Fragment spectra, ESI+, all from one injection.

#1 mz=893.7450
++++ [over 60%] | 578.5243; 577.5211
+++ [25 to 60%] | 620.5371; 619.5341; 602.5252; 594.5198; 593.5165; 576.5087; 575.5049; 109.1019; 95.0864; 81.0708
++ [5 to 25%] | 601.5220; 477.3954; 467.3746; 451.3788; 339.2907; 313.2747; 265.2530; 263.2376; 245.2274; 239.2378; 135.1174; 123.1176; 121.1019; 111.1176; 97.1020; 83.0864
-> Ion formula probably C57H98NO6+. The selected precursor is its M+1 isotope peak. The spectrum may be mixed. Retention 16.0 min. Energy setting: 25.

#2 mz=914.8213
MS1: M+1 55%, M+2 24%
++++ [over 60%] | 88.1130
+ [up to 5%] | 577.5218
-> Ion formula probably C58H108NO6+. Retention 16.1 min. Energy setting: 25.
Peak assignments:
- 577.5218 = C37H69O4+
- 88.1130 = C5H14N+

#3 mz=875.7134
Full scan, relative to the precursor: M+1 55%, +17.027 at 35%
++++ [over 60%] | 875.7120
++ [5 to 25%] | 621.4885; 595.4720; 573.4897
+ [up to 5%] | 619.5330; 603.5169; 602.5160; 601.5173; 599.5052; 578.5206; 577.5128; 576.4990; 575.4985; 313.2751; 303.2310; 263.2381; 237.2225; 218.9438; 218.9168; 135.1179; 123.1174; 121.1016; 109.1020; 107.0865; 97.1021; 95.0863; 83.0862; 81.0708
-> Ion formula probably C55H96NaO6+. Retention 16.1 min. Energy setting: 25.
Peak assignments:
- 875.7120 = C55H96NaO6+ (precursor)
- 621.4885 = C39H66NaO4+
- 599.5052 = C37H68NaO4+
- 595.4720 = C37H64NaO4+
- 573.4897 = C35H66NaO4+
- 313.2751 = C19H37O3+
- 303.2310 = C18H32NaO2+
- 263.2381 = C18H31O+
- 237.2225 = C16H29O+
- 135.1179 = C10H15+
- 123.1174 = C9H15+
- 121.1016 = C9H13+
- 109.1020 = C8H13+
- 107.0865 = C8H11+
- 97.1021 = C7H13+
- 95.0863 = C7H11+
- 83.0862 = C6H11+
- 81.0708 = C6H9+

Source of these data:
Mass spectrometer: Thermo Q Exactive Plus Orbitrap
Sample metadata: run type: pooled QC; method: positive mode, reversed phase C18; material: Liver; chromatography: Reversed phase; ACQUITY UPLC CSH C18 (100 x 2.1mm,1.7um)
Project: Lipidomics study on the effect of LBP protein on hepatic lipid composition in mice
